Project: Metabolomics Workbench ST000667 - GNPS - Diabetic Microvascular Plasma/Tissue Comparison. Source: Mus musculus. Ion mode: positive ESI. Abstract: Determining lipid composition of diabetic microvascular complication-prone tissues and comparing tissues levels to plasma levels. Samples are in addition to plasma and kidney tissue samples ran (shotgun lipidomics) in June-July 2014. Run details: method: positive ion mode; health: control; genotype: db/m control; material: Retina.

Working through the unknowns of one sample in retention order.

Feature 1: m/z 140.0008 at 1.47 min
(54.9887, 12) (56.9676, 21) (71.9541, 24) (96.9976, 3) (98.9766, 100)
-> Likely inorganic or metal-containing ion. (p = 0.80)

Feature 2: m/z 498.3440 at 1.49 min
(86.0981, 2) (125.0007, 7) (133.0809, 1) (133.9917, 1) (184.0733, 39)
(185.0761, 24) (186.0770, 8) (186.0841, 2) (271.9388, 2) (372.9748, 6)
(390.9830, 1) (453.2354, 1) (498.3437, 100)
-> Tentative composition C24H51NO7P+. The selected precursor is its M+2 isotope peak. (p = 0.79)

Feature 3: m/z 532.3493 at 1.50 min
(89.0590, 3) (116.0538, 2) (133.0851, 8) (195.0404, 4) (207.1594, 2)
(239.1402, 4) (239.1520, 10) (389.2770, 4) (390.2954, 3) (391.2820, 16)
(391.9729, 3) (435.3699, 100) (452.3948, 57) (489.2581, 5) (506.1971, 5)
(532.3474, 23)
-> [M+NH4]+ of C24H50O9S; a weak lead is CCCCCCCCCCCCCCOCCOCCOCCOCCOCCOS(=O)(=O)O or something close to it. (p = 0.53).
Possible structures for C24H50O9S [M+NH4]+ (probability): CCCCCCCCCCCCCCOCCOCCOCCOCCOCCOS(=O)(=O)O: 0.53; not listed: 0.47
Peak assignments: 133.0851: C6H13O3+; 239.1520: C13H21NO3+•; 435.3699: C24H51O6+; 532.3474: precursor

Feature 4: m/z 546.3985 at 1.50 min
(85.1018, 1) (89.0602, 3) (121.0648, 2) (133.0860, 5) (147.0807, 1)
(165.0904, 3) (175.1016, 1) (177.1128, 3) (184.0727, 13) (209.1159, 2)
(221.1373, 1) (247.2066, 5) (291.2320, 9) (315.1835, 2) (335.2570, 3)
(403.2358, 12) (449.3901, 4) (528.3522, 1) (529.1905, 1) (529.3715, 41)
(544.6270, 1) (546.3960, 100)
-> Neutral losses: NH3 to 529.3715. Small ions: 89.0602 C4H9O2+.

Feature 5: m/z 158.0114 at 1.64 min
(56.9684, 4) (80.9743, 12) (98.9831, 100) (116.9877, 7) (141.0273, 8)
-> Likely inorganic or metal-containing ion. (p = 0.80)

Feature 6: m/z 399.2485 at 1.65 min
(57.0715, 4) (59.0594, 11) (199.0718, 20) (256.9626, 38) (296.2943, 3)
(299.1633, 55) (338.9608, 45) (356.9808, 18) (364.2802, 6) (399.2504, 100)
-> [M+H]+ of C18H39O7P: Tri(butoxyethyl)phosphate, CCCCOCCOP(=O)(OCCOCCCC)OCCOCCCC, or an isomer much like it.

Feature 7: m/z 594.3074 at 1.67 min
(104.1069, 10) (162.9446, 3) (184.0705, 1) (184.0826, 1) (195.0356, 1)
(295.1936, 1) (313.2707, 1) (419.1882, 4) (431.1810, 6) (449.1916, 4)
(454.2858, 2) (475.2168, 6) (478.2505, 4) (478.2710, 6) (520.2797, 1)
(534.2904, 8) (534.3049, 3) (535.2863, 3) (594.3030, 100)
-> Neutral losses: C2H4O2 to 534.2904. Small ions: 104.1069 C5H14NO+.

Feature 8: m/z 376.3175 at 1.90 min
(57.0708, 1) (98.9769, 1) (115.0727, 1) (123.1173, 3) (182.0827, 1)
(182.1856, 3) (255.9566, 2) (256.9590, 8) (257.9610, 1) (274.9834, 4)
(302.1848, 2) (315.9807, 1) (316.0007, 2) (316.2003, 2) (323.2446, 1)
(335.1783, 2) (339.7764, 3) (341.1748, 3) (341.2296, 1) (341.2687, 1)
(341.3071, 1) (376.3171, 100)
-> Small ions: 123.1173 C9H15+, 57.0708 C4H9+.
